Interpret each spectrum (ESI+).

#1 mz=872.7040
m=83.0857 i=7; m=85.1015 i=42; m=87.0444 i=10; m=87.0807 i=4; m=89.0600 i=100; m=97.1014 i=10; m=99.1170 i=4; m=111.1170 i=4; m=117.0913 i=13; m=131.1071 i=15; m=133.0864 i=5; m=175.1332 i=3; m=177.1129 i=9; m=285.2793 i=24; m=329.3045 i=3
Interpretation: Likely formula C46H94O13 ([M+NH4]+, ion C46H98NO13+). Class: Organooxygen compounds. (p = 0.77). It comes off at 8.7 min.
Annotated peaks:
285.2793 = C18H37O2+
131.1071 = C7H15O2+
117.0913 = C6H13O2+
111.1170 = C8H15+
99.1170 = C7H15+
97.1014 = C7H13+
87.0444 = C4H7O2+
85.1015 = C6H13+
83.0857 = C6H11+
Chance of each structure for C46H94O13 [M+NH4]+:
CCCCCCCCCCCCCCCCOCCOCCOCCOCCOCCOCCOCCOCCOCCOCCOCCOCCOCCCCCC: 8%
CCCCCCCCCCCCCCCCOCC(C)OCC(C)OCC(C)OCC(C)OCC(C)OCC(C)OCCOCCOCCOCCOCCOCCO (in silico): 4%
something else: 88%

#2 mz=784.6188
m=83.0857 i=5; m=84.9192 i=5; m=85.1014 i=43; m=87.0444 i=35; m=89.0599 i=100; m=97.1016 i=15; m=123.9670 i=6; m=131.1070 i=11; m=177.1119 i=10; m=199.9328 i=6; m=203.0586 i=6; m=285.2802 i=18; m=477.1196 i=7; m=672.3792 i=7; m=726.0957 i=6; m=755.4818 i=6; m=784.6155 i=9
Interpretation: Low-mass fragments fit 131.1070 C7H15O2+, 97.1016 C7H13+, 89.0599 C4H9O2+, 87.0444 C4H7O2+, 85.1014 C6H13+, 83.0857 C6H11+. Possible markers: 89.0599 (polyethylene glycol unit). It comes off at 8.6 min.

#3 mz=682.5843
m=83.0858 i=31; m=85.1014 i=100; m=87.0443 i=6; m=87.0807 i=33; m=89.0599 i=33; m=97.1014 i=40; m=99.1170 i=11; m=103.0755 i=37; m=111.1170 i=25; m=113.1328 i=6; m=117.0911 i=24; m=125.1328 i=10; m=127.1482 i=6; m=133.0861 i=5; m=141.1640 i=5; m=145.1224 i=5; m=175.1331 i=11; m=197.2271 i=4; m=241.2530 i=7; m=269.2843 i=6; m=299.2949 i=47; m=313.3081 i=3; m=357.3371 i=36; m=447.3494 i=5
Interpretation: Ion formula probably C37H80NO9+. (p = 0.56). It comes off at 8.8 min.
Annotated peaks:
357.3371 = C22H45O3+
299.2949 = C19H39O2+
269.2843 = C18H37O+
241.2530 = C16H33O+
175.1331 = C9H19O3+
145.1224 = C8H17O2+
141.1640 = C10H21+
127.1482 = C9H19+
125.1328 = C9H17+
117.0911 = C6H13O2+
113.1328 = C8H17+
111.1170 = C8H15+
103.0755 = C5H11O2+
99.1170 = C7H15+
97.1014 = C7H13+
87.0807 = C5H11O+
87.0443 = C4H7O2+
85.1014 = C6H13+
83.0858 = C6H11+

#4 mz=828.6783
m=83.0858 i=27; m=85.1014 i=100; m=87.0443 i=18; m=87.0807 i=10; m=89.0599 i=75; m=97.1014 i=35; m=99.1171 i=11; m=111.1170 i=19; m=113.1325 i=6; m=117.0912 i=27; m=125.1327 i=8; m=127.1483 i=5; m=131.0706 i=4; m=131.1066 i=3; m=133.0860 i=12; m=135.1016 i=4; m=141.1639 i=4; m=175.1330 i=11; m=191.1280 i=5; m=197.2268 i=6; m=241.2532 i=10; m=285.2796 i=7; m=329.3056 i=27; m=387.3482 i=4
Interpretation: Likely formula C44H90O12 ([M+NH4]+, ion C44H94NO12+). (p = 0.71). It comes off at 8.8 min.
Annotated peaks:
387.3482 = C23H47O4+
329.3056 = C20H41O3+
285.2796 = C18H37O2+
241.2532 = C16H33O+
197.2268 = C14H29+
191.1280 = C9H19O4+
175.1330 = C9H19O3+
127.1483 = C9H19+
125.1327 = C9H17+
117.0912 = C6H13O2+
113.1325 = C8H17+
111.1170 = C8H15+
99.1171 = C7H15+
97.1014 = C7H13+
87.0807 = C5H11O+
87.0443 = C4H7O2+
85.1014 = C6H13+
83.0858 = C6H11+

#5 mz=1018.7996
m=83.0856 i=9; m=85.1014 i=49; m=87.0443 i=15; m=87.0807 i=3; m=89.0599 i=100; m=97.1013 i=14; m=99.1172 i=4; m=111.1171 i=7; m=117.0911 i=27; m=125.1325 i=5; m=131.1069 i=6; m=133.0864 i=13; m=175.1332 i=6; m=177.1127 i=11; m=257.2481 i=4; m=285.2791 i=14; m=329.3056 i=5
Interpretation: Likely formula C53H108O16 ([M+NH4]+, ion C53H112NO16+). (p = 0.73). It comes off at 8.8 min.
Annotated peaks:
329.3056 = C20H41O3+
285.2791 = C18H37O2+
177.1127 = C8H17O4+
175.1332 = C9H19O3+
133.0864 = C6H13O3+
131.1069 = C7H15O2+
125.1325 = C9H17+
117.0911 = C6H13O2+
111.1171 = C8H15+
99.1172 = C7H15+
97.1013 = C7H13+
89.0599 = C4H9O2+
87.0443 = C4H7O2+
85.1014 = C6H13+
83.0856 = C6H11+

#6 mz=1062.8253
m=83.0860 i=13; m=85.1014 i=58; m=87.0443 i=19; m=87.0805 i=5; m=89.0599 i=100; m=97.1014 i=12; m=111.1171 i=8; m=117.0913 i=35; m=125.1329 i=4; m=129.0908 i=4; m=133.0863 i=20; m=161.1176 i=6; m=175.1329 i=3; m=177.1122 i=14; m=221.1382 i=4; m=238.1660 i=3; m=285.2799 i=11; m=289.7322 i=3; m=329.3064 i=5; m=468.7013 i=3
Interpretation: Low-mass fragments fit 161.1176 C8H17O3+, 133.0863 C6H13O3+, 117.0913 C6H13O2+, 111.1171 C8H15+, 97.1014 C7H13+, 89.0599 C4H9O2+, 87.0443 C4H7O2+, 85.1014 C6H13+, 83.0860 C6H11+. Possible markers: 133.0863 (polyethylene glycol unit), 89.0599 (polyethylene glycol unit). It comes off at 8.7 min.

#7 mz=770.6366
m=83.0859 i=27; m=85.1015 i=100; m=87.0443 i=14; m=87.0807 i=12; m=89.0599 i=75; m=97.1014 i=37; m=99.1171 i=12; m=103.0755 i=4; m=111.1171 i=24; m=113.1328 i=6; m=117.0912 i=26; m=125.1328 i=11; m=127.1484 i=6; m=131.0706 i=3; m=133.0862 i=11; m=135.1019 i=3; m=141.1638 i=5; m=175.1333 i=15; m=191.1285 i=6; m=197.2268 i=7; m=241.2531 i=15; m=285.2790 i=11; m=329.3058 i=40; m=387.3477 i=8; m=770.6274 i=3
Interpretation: Ion formula probably C41H88NO11+. (p = 0.57). It comes off at 8.7 min.
Annotated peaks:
770.6274 = C41H88NO11+ (precursor)
387.3477 = C23H47O4+
329.3058 = C20H41O3+
285.2790 = C18H37O2+
241.2531 = C16H33O+
197.2268 = C14H29+
191.1285 = C9H19O4+
175.1333 = C9H19O3+
141.1638 = C10H21+
127.1484 = C9H19+
125.1328 = C9H17+
117.0912 = C6H13O2+
113.1328 = C8H17+
111.1171 = C8H15+
99.1171 = C7H15+
97.1014 = C7H13+
87.0807 = C5H11O+
87.0443 = C4H7O2+
85.1015 = C6H13+
83.0859 = C6H11+

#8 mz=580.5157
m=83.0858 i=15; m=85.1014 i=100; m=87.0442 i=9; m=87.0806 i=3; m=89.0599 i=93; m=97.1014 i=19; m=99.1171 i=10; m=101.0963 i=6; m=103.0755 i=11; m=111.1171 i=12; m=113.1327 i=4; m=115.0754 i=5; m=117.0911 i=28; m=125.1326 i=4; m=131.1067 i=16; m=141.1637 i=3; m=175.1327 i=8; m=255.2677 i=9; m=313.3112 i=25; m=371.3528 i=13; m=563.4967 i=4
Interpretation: Likely formula C32H66O7 ([M+NH4]+, ion C32H70NO7+). (p = 0.90). It comes off at 8.7 min.
Annotated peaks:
313.3112 = C20H41O2+
255.2677 = C17H35O+
175.1327 = C9H19O3+
131.1067 = C7H15O2+
117.0911 = C6H13O2+
115.0754 = C6H11O2+
111.1171 = C8H15+
103.0755 = C5H11O2+
101.0963 = C6H13O+
99.1171 = C7H15+
97.1014 = C7H13+
87.0442 = C4H7O2+
85.1014 = C6H13+
83.0858 = C6H11+
Chance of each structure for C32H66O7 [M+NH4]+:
CCCCCCCCCCCCCCOCC(C)OCC(C)OCC(C)OCC(C)OCC(C)OCC(C)O (in silico): 19%
something else: 81%

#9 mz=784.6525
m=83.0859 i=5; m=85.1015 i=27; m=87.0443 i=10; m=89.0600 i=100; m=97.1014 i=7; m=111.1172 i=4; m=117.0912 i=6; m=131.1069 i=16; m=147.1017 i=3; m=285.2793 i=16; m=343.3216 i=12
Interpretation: Ion formula probably C42H90NO11+. (p = 0.60). It comes off at 8.9 min.
Annotated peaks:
343.3216 = C21H43O3+
285.2793 = C18H37O2+
131.1069 = C7H15O2+
117.0912 = C6H13O2+
97.1014 = C7H13+
87.0443 = C4H7O2+
85.1015 = C6H13+
83.0859 = C6H11+

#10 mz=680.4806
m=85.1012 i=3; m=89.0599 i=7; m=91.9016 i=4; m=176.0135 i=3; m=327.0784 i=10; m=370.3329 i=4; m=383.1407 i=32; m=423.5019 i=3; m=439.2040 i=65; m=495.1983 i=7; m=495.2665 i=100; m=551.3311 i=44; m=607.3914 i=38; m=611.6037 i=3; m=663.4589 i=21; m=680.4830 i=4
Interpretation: [M+NH4]+ of C42H63O4P, probably Tris(2,4-di-tert-butylphenyl)phosphate, CC(C)(C)c1ccc(OP(=O)(Oc2ccc(C(C)(C)C)cc2C(C)(C)C)Oc2ccc(C(C)(C)C)cc2C(C)(C)C)c(C(C)(C)C)c1. (p = 0.83). It comes off at 8.6 min.
Annotated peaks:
680.4830 = C42H67NO4P+ (precursor)
607.3914 = C38H56O4P+
551.3311 = C34H48O4P+
495.2665 = C30H40O4P+
439.2040 = C26H32O4P+
383.1407 = C22H24O4P+
327.0784 = C18H16O4P+
Chance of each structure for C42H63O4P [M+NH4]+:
Tris(2,4-di-tert-butylphenyl)phosphate, CC(C)(C)c1ccc(OP(=O)(Oc2ccc(C(C)(C)C)cc2C(C)(C)C)Oc2ccc(C(C)(C)C)cc2C(C)(C)C)c(C(C)(C)C)c1: 83%
something else: 17%

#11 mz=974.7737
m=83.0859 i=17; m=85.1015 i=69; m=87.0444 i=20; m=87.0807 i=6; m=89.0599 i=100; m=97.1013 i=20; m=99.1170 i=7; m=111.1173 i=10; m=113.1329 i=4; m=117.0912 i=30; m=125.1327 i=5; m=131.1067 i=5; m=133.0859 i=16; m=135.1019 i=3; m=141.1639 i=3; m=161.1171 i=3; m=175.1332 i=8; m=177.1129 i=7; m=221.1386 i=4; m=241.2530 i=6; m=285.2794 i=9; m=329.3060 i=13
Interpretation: Low-mass fragments fit 131.1067 C7H15O2+, 117.0912 C6H13O2+, 111.1173 C8H15+, 99.1170 C7H15+, 97.1013 C7H13+, 89.0599 C4H9O2+, 87.0807 C5H11O+, 87.0444 C4H7O2+, 85.1015 C6H13+, 83.0859 C6H11+. Possible markers: 89.0599 (polyethylene glycol unit). It comes off at 8.8 min.

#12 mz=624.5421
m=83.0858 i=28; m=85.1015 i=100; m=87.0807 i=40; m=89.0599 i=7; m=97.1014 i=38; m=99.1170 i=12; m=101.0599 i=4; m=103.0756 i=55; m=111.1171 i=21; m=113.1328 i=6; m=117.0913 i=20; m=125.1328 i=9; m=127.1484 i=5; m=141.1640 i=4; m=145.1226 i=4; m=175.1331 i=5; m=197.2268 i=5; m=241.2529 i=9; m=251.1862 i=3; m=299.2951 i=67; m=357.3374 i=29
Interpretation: Tentatively CCCCCCCCCCCCCCCOCC(C)OCC(C)OCC(C)OCC(C)OCC(C)OCCOCCO or a related isomer (C34H70O8, [M+NH4]+). (p = 0.51). It comes off at 8.7 min.
Annotated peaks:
299.2951 = C19H39O2+
241.2529 = C16H33O+
197.2268 = C14H29+
175.1331 = C9H19O3+
145.1226 = C8H17O2+
127.1484 = C9H19+
125.1328 = C9H17+
117.0913 = C6H13O2+
113.1328 = C8H17+
111.1171 = C8H15+
103.0756 = C5H11O2+
101.0599 = C5H9O2+
99.1170 = C7H15+
97.1014 = C7H13+
87.0807 = C5H11O+
85.1015 = C6H13+
83.0858 = C6H11+

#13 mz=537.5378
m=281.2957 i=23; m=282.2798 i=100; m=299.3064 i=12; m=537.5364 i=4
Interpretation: Likely N-[2-(hexadecanoylamino)ethyl]hexadecanamide, CCCCCCCCCCCCCCCC(=O)NCCNC(=O)CCCCCCCCCCCCCCC or a close isomer (C34H68N2O2, [M+H]+). (p = 0.73). It comes off at 8.8 min.
Annotated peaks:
537.5364 = C34H69N2O2+ (precursor)
299.3064 = C18H39N2O+
282.2798 = C18H36NO+
281.2957 = C18H37N2+
Chance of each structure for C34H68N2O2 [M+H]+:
N-[2-(hexadecanoylamino)ethyl]hexadecanamide, CCCCCCCCCCCCCCCC(=O)NCCNC(=O)CCCCCCCCCCCCCCC: 73%
2-hexyl-N-[2-(2-hexyldecanoylamino)ethyl]decanamide, CCCCCCCCC(CCCCCC)C(=O)NCCNC(=O)C(CCCCCC)CCCCCCCC: 4%
something else: 23%

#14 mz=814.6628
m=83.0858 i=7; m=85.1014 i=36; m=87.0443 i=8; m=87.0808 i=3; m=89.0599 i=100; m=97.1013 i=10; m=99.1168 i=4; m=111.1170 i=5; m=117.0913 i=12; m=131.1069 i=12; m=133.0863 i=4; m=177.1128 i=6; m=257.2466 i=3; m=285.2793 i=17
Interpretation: Tentatively CCCCCCCCCCCCCCCCCCOCCOCCOCCCCCOCCOCCOCCOCCOCCOCCOCCOCCO or a related isomer (C43H88O12, [M+NH4]+). (p = 0.51). It comes off at 8.6 min.
Annotated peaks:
285.2793 = C18H37O2+
131.1069 = C7H15O2+
117.0913 = C6H13O2+
111.1170 = C8H15+
97.1013 = C7H13+
87.0443 = C4H7O2+
85.1014 = C6H13+
83.0858 = C6H11+

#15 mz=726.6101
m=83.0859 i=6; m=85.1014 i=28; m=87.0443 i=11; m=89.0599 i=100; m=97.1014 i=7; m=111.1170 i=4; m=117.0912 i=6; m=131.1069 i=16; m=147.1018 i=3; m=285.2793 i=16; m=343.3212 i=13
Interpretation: Low-mass fragments fit 131.1069 C7H15O2+, 117.0912 C6H13O2+, 97.1014 C7H13+, 89.0599 C4H9O2+, 87.0443 C4H7O2+, 85.1014 C6H13+, 83.0859 C6H11+. Possible markers: 89.0599 (polyethylene glycol unit). It comes off at 8.7 min.

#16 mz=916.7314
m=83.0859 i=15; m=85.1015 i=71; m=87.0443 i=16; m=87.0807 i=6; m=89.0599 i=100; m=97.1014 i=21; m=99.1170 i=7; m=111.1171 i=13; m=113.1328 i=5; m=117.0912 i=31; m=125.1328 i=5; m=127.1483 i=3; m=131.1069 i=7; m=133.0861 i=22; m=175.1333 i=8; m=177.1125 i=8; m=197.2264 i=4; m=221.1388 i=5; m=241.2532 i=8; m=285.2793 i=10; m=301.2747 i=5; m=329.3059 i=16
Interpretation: Low-mass fragments fit 133.0861 C6H13O3+, 131.1069 C7H15O2+, 125.1328 C9H17+, 117.0912 C6H13O2+, 113.1328 C8H17+, 111.1171 C8H15+, 99.1170 C7H15+, 97.1014 C7H13+, 89.0599 C4H9O2+, 87.0807 C5H11O+, 87.0443 C4H7O2+, 85.1015 C6H13+, 83.0859 C6H11+. Possible markers: 133.0861 (polyethylene glycol unit), 89.0599 (polyethylene glycol unit). It comes off at 8.7 min.

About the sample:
Study organism: Homo sapiens
MS platform: Q Exactive
Preparation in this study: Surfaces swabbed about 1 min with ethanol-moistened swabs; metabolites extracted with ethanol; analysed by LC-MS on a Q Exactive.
Setting: house
Extract: ethanol
Material: surface swab
Project: Homechem LCMS data
Keywords: human habitat, house, surfaces, kitchen, bathroom, living room
MassIVE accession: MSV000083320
